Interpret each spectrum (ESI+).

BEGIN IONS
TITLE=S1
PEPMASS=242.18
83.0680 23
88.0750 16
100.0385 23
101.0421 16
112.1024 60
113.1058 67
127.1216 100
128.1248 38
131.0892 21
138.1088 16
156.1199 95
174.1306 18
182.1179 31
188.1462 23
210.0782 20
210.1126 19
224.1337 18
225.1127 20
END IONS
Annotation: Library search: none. No formula scored well. RT 262 s.

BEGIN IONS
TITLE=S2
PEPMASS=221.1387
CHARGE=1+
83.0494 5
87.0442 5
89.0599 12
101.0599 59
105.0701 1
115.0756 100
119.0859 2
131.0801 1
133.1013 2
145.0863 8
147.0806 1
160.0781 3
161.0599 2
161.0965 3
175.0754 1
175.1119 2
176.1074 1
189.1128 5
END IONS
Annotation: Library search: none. No formula scored well. Fragments with one fitting formula: 145.0863 C7H13O3+, 115.0756 C6H11O2+, 101.0599 C5H9O2+, 89.0599 C4H9O2+, 87.0442 C4H7O2+. RT 274 s.

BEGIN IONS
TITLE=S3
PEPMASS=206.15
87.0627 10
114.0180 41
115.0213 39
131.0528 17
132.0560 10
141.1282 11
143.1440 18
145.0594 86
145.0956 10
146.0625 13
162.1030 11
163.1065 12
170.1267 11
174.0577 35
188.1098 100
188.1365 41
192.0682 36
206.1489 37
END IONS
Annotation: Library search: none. No formula scored well. RT 274 s.

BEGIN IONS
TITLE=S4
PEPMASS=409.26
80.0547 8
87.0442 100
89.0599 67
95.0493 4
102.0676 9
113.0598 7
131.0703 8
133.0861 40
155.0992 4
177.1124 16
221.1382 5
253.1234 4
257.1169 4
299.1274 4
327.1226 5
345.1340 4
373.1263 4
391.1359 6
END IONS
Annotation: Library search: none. No formula scored well. Fragments with one fitting formula: 133.0861 C6H13O3+, 131.0703 C6H11O3+, 113.0598 C6H9O2+, 89.0599 C4H9O2+, 87.0442 C4H7O2+. Commonly read as 133.0861 (polyethylene glycol unit), 89.0599 (polyethylene glycol unit), though other structures fit. RT 294 s.

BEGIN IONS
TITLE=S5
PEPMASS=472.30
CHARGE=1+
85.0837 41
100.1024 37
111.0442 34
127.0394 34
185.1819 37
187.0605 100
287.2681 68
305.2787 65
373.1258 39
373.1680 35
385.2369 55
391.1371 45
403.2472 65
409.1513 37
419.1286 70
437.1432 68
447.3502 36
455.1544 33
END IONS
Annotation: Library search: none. No formula scored well. Fragments with one fitting formula: 127.0394 C6H7O3+, 111.0442 C6H7O2+. RT 259 s.

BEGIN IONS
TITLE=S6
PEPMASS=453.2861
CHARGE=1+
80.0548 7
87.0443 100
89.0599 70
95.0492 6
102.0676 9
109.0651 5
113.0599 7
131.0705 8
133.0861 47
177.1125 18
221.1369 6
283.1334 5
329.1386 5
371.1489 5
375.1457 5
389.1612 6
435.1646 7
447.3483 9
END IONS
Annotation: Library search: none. No formula scored well. Fragments with one fitting formula: 133.0861 C6H13O3+, 131.0705 C6H11O3+, 113.0599 C6H9O2+, 109.0651 C7H9O+, 95.0492 C6H7O+, 89.0599 C4H9O2+, 87.0443 C4H7O2+. Commonly read as 133.0861 (polyethylene glycol unit), 89.0599 (polyethylene glycol unit), though other structures fit. RT 308 s.

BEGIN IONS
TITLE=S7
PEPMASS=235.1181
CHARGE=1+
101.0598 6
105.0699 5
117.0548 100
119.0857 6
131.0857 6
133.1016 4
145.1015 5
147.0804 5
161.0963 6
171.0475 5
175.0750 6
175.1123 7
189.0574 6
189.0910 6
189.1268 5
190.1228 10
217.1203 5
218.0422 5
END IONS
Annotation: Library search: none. No formula scored well. Fragments with one fitting formula: 117.0548 C5H9O3+, 101.0598 C5H9O2+. RT 272 s.

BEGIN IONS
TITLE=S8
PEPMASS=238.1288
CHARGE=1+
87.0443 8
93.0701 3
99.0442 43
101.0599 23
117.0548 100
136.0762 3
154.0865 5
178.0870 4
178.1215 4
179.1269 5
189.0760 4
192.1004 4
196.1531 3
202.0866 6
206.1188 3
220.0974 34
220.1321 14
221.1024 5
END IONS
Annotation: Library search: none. No formula scored well. Fragments with one fitting formula: 117.0548 C5H9O3+, 101.0599 C5H9O2+, 87.0443 C4H7O2+. RT 250 s.

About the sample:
Source given for the study: environmental samples
Instrument: Q Exactive
Preparation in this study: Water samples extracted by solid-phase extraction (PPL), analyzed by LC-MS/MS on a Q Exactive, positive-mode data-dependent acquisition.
Setting: coral reef, Moorea
Material: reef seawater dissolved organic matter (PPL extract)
Extract: solid-phase extraction (PPL)
Dataset: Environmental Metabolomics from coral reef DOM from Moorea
